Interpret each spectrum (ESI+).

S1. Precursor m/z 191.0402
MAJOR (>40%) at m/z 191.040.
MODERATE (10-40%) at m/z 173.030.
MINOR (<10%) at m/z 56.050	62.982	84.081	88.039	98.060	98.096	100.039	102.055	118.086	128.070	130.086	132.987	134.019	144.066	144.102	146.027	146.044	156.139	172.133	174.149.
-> Mass differences fit H2O to 173.030. No formula scored well. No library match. Eluted at 0.3 min.

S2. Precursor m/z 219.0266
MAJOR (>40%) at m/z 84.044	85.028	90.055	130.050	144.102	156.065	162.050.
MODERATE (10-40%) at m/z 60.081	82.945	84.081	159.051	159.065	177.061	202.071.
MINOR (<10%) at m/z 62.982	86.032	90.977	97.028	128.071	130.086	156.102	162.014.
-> Fragments with one fitting formula: 130.050 C5H8NO3+, 97.028 C5H5O2+, 90.055 C3H8NO2+, 85.028 C4H5O2+, 84.044 C4H6NO+. No formula scored well. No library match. Eluted at 0.3 min.

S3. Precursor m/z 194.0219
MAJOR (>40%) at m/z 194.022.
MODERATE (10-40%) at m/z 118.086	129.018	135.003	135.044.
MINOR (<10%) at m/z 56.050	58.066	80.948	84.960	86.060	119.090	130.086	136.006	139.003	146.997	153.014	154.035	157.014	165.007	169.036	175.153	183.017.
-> Fragments with one fitting formula: 86.060 C4H8NO+, 58.066 C3H8N+, 56.050 C3H6N+. No formula scored well. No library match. Eluted at 0.3 min.
